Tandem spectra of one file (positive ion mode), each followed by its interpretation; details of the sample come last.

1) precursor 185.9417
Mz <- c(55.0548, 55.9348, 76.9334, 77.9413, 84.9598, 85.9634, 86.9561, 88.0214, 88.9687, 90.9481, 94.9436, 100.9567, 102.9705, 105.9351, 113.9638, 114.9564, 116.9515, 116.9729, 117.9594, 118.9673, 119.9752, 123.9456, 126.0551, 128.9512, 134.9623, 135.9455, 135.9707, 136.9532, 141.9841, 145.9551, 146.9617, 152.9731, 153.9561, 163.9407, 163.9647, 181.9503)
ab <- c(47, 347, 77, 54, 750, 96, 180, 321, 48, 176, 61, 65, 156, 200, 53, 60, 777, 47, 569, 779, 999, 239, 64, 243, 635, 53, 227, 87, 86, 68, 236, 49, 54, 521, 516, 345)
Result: Reads as inorganic or metal-containing ion. RT 0.2 min.

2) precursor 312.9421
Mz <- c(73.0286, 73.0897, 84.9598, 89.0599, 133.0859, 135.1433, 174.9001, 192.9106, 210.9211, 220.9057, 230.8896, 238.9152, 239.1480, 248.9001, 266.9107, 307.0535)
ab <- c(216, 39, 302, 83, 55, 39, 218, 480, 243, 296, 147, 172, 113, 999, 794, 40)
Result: Reads as inorganic or metal-containing ion. RT 0.2 min.

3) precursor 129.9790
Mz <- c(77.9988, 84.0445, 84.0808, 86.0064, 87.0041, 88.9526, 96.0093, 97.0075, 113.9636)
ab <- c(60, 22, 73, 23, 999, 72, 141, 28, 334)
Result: Likely nickel adduct ion: NiC3H6NO+. This scan alone may not settle the call. RT 0.2 min.

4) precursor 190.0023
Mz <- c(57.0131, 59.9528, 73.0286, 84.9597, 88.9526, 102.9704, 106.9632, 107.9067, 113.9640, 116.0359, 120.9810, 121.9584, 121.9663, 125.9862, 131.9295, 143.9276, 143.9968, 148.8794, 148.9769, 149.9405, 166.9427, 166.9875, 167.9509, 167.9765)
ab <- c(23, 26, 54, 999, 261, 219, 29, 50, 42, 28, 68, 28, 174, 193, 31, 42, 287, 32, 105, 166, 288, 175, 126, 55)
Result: Reads as inorganic or metal-containing ion. RT 0.2 min.

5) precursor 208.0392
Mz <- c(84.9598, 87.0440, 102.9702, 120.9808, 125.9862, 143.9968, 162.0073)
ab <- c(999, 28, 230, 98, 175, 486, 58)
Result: Likely calcium adduct ion: CaC7H10N3O2+. RT 0.2 min.

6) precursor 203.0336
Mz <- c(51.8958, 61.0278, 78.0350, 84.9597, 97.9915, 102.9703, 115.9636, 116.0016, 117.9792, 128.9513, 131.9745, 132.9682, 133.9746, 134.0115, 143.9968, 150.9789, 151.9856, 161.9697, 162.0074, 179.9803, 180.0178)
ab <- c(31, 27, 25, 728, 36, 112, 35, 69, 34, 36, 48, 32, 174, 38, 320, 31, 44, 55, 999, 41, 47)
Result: Likely calcium adduct ion: CaC5H11N2O4+. RT 0.2 min.

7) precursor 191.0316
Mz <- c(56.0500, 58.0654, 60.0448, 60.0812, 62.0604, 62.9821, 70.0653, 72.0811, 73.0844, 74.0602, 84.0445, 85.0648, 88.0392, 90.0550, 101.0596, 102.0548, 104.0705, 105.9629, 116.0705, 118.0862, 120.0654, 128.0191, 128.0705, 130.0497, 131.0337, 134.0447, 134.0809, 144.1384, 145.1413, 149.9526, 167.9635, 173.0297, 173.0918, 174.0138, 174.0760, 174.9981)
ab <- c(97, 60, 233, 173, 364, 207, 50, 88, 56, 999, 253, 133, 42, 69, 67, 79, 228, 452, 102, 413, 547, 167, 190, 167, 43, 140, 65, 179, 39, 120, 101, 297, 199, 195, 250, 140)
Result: By mass alone: 102.0548 C4H8NO2+, 84.0445 C4H6NO+, 74.0602 C3H8NO+, 62.0604 C2H8NO+, 60.0448 C2H6NO+, 58.0654 C3H8N+, 56.0500 C3H6N+. Possible markers: 84.0445 (glutamate or glutamine fragment). Formula: undetermined. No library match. RT 0.3 min.

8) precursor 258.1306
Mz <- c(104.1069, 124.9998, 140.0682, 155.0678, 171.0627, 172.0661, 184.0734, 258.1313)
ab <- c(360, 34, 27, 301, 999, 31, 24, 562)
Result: Tentative composition C10H21NNaO5+. Another ion of the same compound would help confirm this. RT 0.3 min.
Peak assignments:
- 104.1069: C5H14NO+
- 155.0678: C6H12NaO3+
- 171.0627: C6H12NaO4+ loss of C4H9NO
- 258.1313: C10H21NNaO5+ (precursor)

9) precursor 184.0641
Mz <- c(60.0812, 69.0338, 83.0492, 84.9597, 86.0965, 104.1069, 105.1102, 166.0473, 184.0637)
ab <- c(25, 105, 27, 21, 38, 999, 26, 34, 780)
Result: [M+H]+ of C5H13NO4S, probably choline sulfate, C[N+](C)(C)CCOS(=O)(=O)[O-]. Likely class: Organic sulfuric acids and derivatives. RT 0.3 min.
Peak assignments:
- 69.0338: C4H5O+
- 104.1069: C5H14NO+ choline
- 184.0637: C5H14NO4S+ (precursor)
Structure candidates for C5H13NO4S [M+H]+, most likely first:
- 0.71 choline sulfate, C[N+](C)(C)CCOS(=O)(=O)[O-]
- 0.29 something else

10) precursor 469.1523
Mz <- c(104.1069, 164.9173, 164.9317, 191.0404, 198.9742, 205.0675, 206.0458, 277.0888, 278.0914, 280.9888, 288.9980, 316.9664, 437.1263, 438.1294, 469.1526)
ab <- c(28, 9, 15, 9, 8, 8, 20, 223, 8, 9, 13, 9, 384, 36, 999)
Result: Neutral losses: CH4O to 437.1263. By mass alone: 104.1069 C5H14NO+. Formula: undetermined. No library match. RT 0.3 min.

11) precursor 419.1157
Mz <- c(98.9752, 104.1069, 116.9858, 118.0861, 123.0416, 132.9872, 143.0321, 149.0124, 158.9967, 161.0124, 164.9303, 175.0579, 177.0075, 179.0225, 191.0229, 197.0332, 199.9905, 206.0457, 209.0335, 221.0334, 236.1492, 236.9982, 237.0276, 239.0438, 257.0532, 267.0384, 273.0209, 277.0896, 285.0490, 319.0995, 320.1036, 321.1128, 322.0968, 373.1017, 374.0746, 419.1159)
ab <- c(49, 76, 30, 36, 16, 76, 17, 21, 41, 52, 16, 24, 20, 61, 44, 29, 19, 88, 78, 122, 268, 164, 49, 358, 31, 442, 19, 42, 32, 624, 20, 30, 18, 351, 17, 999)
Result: Reads as metal adduct ion. RT 0.3 min.

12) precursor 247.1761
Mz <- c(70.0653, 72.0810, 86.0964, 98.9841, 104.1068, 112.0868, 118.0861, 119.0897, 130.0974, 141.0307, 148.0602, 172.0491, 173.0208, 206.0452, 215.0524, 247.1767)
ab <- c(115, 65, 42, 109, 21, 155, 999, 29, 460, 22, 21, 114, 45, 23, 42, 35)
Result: By mass alone: 118.0861 C5H12NO2+, 72.0810 C4H10N+, 70.0653 C4H8N+. Formula candidates: C10H23N4O3+ (score 0.28, explains 61%). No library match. RT 0.3 min.

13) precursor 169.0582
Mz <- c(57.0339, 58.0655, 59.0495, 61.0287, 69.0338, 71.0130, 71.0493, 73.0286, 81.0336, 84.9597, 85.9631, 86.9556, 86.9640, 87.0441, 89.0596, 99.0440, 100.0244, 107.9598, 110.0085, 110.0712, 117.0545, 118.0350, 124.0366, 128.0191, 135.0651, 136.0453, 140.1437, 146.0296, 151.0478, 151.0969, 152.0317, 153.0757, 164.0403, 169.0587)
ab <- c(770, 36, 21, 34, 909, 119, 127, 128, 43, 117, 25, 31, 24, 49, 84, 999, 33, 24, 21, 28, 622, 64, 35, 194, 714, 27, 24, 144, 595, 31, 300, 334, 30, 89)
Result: Tentatively Glutamine, NC(=O)CCC(N)C(=O)O (C5H10N2O3, [M+Na]+). Likely class: Carboxylic acids and derivatives. This scan alone may not settle the call. RT 0.3 min.
Peak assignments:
- 57.0339: C3H5O+
- 69.0338: C4H5O+
- 71.0130: C3H3O2+ loss of C2H7N2NaO
- 71.0493: C4H7O+ loss of CH3N2NaO2
- 73.0286: C3H5O2+ loss of C2H5N2NaO
- 81.0336: C5H5O+ loss of H5N2NaO2
- 87.0441: C4H7O2+ loss of CH3N2NaO
- 89.0596: C4H9O2+ loss of CHN2NaO
- 99.0440: C5H7O2+ loss of H3N2NaO
- 117.0545: C5H9O3+ loss of HN2Na
- 151.0478: C5H8N2NaO2+ loss of H2O
- 152.0317: C5H7NNaO3+ loss of NH3
- 169.0587: C5H10N2NaO3+ (precursor)
Structure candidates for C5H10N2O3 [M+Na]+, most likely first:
- 0.66 Glutamine, NC(=O)CCC(N)C(=O)O
- 0.03 Isoglutamine, NC(=O)C(N)CCC(=O)O
- 0.31 something else

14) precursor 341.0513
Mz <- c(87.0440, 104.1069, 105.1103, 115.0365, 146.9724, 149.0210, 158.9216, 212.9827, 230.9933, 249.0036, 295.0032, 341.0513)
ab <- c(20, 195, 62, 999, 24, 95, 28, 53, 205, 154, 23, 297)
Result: Tentatively O=S(=O)(O)CC1OC(OCC(O)CO)C(O)C(O)C1O or a related isomer (C9H18O10S, [M+Na]+). Likely class: Glycerolipids. RT 0.3 min.
Peak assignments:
- 115.0365: C3H8NaO3+
- 249.0036: C6H10NaO7S+ loss of C3H8O3
- 341.0513: C9H18NaO10S+ (precursor)
Structure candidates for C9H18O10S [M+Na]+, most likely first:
- 0.69 O=S(=O)(O)CC1OC(OCC(O)CO)C(O)C(O)C1O
- 0.13 O=S(=O)(O)CC1OC(OC(CO)CO)C(O)C(O)C1O
- 0.18 something else

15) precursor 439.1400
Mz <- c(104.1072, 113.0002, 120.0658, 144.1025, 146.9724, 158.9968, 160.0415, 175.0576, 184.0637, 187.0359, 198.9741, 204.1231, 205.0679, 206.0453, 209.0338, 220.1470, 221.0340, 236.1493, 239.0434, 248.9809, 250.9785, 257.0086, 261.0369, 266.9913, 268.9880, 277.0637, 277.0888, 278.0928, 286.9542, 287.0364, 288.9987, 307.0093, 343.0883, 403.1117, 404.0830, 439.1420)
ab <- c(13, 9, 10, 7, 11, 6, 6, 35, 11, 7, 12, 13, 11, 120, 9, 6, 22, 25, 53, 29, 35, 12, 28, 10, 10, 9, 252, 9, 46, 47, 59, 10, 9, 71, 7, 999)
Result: Tentative composition C15H28NaO13+. This scan alone may not settle the call. RT 0.3 min.

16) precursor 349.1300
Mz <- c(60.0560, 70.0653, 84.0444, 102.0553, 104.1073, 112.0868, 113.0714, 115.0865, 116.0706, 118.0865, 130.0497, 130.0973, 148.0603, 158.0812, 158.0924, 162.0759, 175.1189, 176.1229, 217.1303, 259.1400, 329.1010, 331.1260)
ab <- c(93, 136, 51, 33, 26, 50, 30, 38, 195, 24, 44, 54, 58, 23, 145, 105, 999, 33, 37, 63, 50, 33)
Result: By mass alone: 116.0706 C5H10NO2+, 84.0444 C4H6NO+, 70.0653 C4H8N+. Formula: undetermined. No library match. RT 0.3 min.

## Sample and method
Source given for the study: environmental samples
MS platform: Q Exactive
Preparation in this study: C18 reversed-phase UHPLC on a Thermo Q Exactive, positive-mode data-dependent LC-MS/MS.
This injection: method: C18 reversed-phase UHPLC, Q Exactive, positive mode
Title: EMP 500 Metabolomics
Tags: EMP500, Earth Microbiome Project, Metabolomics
